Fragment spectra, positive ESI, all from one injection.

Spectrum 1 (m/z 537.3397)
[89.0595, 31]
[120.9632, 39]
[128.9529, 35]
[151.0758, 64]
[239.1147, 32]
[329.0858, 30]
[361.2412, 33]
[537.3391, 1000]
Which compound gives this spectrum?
Ion formula probably C28H50NaO8+. This ion alone may not settle the call. It comes off at 8.2 min.

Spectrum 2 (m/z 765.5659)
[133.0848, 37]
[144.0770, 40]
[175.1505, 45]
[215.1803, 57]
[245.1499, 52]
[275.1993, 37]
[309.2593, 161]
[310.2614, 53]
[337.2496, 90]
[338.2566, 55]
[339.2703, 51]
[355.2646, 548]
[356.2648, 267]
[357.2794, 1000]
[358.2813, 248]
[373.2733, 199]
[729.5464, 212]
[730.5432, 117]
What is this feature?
Ion formula probably C48H77O7+. Estimated probability 0.51. It comes off at 8.5 min.
Fragment ions: m/z 215.1803 C16H23+ | m/z 309.2593 C23H33+ | m/z 355.2646 C24H35O2+ | m/z 357.2794 C24H37O2+ | m/z 373.2733 C24H37O3+ | m/z 729.5464 C48H73O5+
Candidates for C48H76O7 [M+H]+, with the chance of each: CC(CCC(=O)OC1CCC2(C)C(CCC3C2CC(O)C2(C)C(C(C)CCC(=O)O)CCC32)C1)C1CCC2C3CCC4CC(O)CCC4(C)C3CC(=O)C12C, p=0.28 | not listed, p=0.72

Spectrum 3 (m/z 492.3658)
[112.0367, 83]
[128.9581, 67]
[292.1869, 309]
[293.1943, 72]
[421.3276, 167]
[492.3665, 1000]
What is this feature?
The ion is C27H51NNaO5+. This ion alone may not settle the call. It comes off at 8.5 min.

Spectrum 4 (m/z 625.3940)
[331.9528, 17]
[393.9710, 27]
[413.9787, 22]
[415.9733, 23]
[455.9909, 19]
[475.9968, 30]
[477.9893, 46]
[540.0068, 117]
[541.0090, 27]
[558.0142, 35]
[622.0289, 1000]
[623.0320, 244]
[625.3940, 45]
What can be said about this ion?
Ion formula probably C34H57O10+. This spectrum alone may not be enough to confirm it. Much of the strong signal is not assigned to this ion. It comes off at 8.7 min.

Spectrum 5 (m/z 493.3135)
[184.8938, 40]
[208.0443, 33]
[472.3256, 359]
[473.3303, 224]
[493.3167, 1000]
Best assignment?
Ion formula probably C26H46NaO7+. This ion alone may not settle the call. It comes off at 8.8 min.

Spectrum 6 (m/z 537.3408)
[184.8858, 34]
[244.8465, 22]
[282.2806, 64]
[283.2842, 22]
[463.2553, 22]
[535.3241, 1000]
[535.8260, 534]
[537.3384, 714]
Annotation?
Ion formula probably C28H50NaO8+. This ion alone may not settle the call. It comes off at 9.0 min.

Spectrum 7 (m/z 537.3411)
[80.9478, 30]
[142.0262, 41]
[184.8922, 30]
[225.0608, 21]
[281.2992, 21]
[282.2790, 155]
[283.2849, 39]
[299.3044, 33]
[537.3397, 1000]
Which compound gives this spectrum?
Ion formula probably C28H50NaO8+. This ion alone may not settle the call. It comes off at 9.1 min.

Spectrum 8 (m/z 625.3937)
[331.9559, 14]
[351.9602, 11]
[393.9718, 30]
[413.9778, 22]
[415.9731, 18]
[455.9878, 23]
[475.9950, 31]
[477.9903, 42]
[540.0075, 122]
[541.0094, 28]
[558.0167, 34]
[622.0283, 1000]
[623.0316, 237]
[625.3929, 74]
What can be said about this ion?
Ion formula probably C32H58NaO10+. This ion alone may not settle the call. Much of the strong signal is not assigned to this ion. It comes off at 9.2 min.

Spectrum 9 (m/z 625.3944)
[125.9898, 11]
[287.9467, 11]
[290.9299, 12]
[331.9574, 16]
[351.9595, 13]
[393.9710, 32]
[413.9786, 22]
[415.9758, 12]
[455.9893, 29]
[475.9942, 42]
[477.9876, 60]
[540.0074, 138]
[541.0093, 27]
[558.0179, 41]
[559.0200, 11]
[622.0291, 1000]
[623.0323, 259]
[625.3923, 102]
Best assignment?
Ion formula probably C32H58NaO10+. This ion alone may not settle the call. Much of the strong signal is not assigned to this ion. It comes off at 9.3 min.

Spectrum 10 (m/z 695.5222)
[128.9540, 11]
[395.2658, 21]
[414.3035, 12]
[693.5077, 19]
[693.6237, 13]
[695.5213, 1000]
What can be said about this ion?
Ion formula probably C42H72NaO6+. This scan alone may not settle the call. It comes off at 9.3 min.

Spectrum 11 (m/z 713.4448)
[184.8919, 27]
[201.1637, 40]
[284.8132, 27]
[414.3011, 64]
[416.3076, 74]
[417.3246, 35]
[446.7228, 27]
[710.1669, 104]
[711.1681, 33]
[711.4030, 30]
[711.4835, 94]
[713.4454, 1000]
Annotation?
The ion is C36H66NaO12+. This ion alone may not settle the call. It comes off at 9.3 min.

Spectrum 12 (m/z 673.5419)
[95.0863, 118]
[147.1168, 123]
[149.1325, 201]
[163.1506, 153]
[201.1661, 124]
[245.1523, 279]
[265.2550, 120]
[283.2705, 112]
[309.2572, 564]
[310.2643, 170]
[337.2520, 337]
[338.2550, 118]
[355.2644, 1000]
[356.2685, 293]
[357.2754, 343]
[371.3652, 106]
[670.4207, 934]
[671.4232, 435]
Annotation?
The ion is C42H73O6+. This scan alone may not settle the call. It comes off at 9.4 min.

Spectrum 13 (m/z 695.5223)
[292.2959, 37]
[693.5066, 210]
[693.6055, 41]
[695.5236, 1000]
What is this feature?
Ion formula probably C42H72NaO6+. It comes off at 9.4 min.

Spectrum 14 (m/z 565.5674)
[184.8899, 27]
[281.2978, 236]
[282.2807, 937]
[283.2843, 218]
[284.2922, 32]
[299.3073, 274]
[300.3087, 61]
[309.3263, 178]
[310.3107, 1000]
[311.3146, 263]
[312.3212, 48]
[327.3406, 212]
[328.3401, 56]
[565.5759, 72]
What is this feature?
Ion formula probably C36H73N2O2+. This spectrum alone may not be enough to confirm it. Estimated probability 0.83. It comes off at 9.4 min.
Fragment ions: m/z 282.2807 C18H36NO+ | m/z 299.3073 C18H39N2O+ | m/z 309.3263 C20H41N2+ | m/z 310.3107 C20H40NO+
Candidates for C36H72N2O2 [M+H]+, with the chance of each: N-[2-(hexadecanoylamino)ethyl]octadecanamide, CCCCCCCCCCCCCCCCCC(=O)NCCNC(=O)CCCCCCCCCCCCCCC, p=0.11 | CCCCCCCCCCCCCCCC(=O)NCCN(CC)C(=O)CCCCCCCCCCCCCCC (in silico), p=0.05 | not listed, p=0.84

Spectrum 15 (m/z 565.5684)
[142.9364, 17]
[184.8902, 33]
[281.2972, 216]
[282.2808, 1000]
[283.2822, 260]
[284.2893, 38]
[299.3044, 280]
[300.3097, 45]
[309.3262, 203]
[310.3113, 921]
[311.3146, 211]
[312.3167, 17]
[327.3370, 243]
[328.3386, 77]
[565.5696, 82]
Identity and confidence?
Ion formula probably C36H73N2O2+. This spectrum alone may not be enough to confirm it. It comes off at 9.4 min.

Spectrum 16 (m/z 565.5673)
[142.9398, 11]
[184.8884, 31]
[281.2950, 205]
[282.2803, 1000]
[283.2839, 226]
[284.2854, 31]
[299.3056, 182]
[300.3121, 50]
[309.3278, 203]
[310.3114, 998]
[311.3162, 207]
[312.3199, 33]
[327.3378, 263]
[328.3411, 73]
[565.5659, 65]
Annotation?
Likely N-[2-(hexadecanoylamino)ethyl]octadecanamide, CCCCCCCCCCCCCCCCCC(=O)NCCNC(=O)CCCCCCCCCCCCCCC or a close isomer (C36H72N2O2, [M+H]+). Estimated probability 0.73. It comes off at 9.4 min.
Fragment ions: m/z 281.2950 C18H37N2+ | m/z 282.2803 C18H36NO+ | m/z 299.3056 C18H39N2O+ | m/z 309.3278 C20H41N2+ | m/z 310.3114 C20H40NO+ | m/z 327.3378 C20H43N2O+ | m/z 565.5659 C36H73N2O2+ (precursor)
Candidates for C36H72N2O2 [M+H]+, with the chance of each: N-[2-(hexadecanoylamino)ethyl]octadecanamide, CCCCCCCCCCCCCCCCCC(=O)NCCNC(=O)CCCCCCCCCCCCCCC, p=0.73 | not listed, p=0.27

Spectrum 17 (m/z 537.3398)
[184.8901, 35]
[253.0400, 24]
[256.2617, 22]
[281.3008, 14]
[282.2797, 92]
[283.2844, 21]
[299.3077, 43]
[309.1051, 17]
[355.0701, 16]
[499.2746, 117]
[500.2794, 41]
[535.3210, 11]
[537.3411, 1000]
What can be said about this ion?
Ion formula probably C28H50NaO8+. This ion alone may not settle the call. It comes off at 9.5 min.

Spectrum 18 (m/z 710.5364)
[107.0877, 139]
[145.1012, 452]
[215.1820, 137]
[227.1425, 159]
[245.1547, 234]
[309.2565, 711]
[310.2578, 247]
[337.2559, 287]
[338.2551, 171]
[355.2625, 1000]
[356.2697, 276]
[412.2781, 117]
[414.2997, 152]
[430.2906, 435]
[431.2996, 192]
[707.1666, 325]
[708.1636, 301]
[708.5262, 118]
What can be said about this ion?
Ion formula probably C44H72NO6+. This ion alone may not settle the call. It comes off at 9.6 min.

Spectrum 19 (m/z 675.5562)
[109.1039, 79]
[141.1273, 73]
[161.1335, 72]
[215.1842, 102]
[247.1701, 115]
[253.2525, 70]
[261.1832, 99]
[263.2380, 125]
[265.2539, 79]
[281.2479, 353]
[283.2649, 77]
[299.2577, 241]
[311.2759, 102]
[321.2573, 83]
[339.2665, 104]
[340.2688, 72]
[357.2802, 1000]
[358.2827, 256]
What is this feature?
C42H75O6+; most likely C42H74O6 as [M+H]+. No structure assigned. This scan alone may not settle the call. Estimated probability 0.83. It comes off at 9.6 min.
Fragment ions: m/z 141.1273 C9H17O+ | m/z 161.1335 C12H17+ | m/z 247.1701 C16H23O2+ | m/z 253.2525 C17H33O+ | m/z 263.2380 C18H31O+ | m/z 265.2539 C18H33O+ | m/z 281.2479 C18H33O2+ | m/z 299.2577 C18H35O3+ | m/z 321.2573 C24H33+ | m/z 357.2802 C24H37O2+
Candidates for C42H74O6 [M+H]+, with the chance of each: CCCCCCC(O)CCCCCCCCCCC(=O)OC1CCC2(C)C(CCC3C2CC(O)C2(C)C(C(C)CCC(=O)O)CCC32)C1 (in silico), p=0.07 | CCCCCCC(O)CCCCCCCCCCC(=O)OC1CCC2(C)C(C1)CC(O)C1C2CCC2(C)C(C(C)CCC(=O)O)CCC12 (in silico), p=0.05 | not listed, p=0.88

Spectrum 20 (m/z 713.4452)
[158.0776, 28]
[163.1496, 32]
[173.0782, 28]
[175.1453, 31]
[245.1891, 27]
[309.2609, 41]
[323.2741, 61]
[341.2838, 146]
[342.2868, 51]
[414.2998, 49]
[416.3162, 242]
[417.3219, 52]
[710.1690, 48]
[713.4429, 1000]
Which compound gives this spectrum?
Ion formula probably C36H66NaO12+. This ion alone may not settle the call. It comes off at 9.7 min.

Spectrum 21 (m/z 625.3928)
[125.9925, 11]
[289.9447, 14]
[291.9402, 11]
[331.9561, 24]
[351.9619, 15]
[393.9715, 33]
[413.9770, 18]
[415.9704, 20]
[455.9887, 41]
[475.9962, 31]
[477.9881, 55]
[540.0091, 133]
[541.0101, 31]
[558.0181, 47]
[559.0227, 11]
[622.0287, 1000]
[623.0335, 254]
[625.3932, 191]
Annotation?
The ion is C32H58NaO10+. This ion alone may not settle the call. Much of the strong signal is not assigned to this ion. It comes off at 9.8 min.

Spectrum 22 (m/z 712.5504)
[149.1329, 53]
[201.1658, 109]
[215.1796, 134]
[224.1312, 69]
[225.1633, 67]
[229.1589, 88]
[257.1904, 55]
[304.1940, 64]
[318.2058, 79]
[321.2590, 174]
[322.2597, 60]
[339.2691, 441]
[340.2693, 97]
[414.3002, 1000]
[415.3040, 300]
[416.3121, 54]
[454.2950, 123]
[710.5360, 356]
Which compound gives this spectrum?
Tentatively CCCCCC=CCC=CCCCCCCCC(=O)OC1CCC2(C)C(CCC3C2CC(O)C2(C)C(C(C)CCC(=O)NCC(=O)O)CCC32)C1 or a related isomer (C44H73NO6, [M+H]+). Class: Steroids and steroid derivatives. Estimated probability 0.57. It comes off at 9.8 min.
Fragment ions: m/z 149.1329 C11H17+ | m/z 215.1796 C16H23+ | m/z 225.1633 C17H21+ | m/z 229.1589 C16H21O+ | m/z 257.1904 C18H25O+ | m/z 318.2058 C19H28NO3+ | m/z 321.2590 C24H33+ | m/z 339.2691 C24H35O+ | m/z 414.3002 C26H40NO3+ | m/z 454.2950 C28H40NO4+
Candidates for C44H73NO6 [M+H]+, with the chance of each: CCCCCC=CCC=CCCCCCCCC(=O)OC1CCC2(C)C(CCC3C2CC(O)C2(C)C(C(C)CCC(=O)NCC(=O)O)CCC32)C1, p=0.57 | not listed, p=0.43

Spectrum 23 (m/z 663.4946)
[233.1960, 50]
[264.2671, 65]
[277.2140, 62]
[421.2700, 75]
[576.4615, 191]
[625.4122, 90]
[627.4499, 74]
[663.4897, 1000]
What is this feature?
Tentatively Topostin D (D640), CCCCCCCCCCCCCC(CC(=O)NCC(=O)NC(CO)C(=O)O)OC(=O)CCCCCCCCCCCC(C)C or a related isomer (C36H68N2O7, [M+Na]+). Class: Carboxylic acids and derivatives. This scan alone may not settle the call. Estimated probability 0.52. It comes off at 9.8 min.
Fragment ions: m/z 264.2671 C16H35NNa+ | m/z 277.2140 C16H30NaO2+ | m/z 663.4897 C36H68N2NaO7+ (precursor)
Candidates for C36H68N2O7 [M+Na]+, with the chance of each: CC(C)CCCCCCCCCCCC(=O)OC(CCCCCCCCCCC(C)C)CC(=O)NCC(=O)NC(CO)C(=O)O, p=0.27 | Topostin D (D640), CCCCCCCCCCCCCC(CC(=O)NCC(=O)NC(CO)C(=O)O)OC(=O)CCCCCCCCCCCC(C)C, p=0.09 | NAGlySer 15:0/16:0, CCCCCCCCCCCCCCC(=O)OC(CCCCCCCC)CCCCCCC(=O)NCC(=O)NC(CO)C(=O)O, p=0.03 | not listed, p=0.61

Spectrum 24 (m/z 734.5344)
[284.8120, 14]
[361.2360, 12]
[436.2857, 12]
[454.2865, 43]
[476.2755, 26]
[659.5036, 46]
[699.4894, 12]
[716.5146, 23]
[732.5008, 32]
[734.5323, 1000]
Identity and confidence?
Ion formula probably C44H73NNaO6+. This scan alone may not settle the call. It comes off at 9.8 min.

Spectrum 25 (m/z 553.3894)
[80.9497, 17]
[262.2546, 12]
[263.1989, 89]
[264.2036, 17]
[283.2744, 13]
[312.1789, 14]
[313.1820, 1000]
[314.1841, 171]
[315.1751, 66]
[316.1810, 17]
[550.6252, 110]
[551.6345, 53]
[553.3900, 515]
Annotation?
C30H58NaO5S+; most likely C30H58O5S as [M+Na]+. No structure assigned. Estimated probability 0.70. It comes off at 9.8 min.
Fragment ions: m/z 263.1989 C15H28NaO2+ | m/z 313.1820 C15H30NaO3S+ | m/z 553.3900 C30H58NaO5S+ (precursor)
Candidates for C30H58O5S [M+Na]+, with the chance of each: Didodecyl 3,3'-sulphinylbispropionate, CCCCCCCCCCCCOC(=O)CC[S+]([O-])CCC(=O)OCCCCCCCCCCCC, p=0.37 | not listed, p=0.63

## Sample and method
Source: Homo sapiens
Instrument: maXis
Preparation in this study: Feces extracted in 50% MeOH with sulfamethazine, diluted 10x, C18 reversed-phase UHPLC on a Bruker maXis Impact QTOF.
Material: feces
Extract: 50% methanol
Method: C18 RP-UHPLC, Bruker maXis Impact
Treatment: with buffer
Clinical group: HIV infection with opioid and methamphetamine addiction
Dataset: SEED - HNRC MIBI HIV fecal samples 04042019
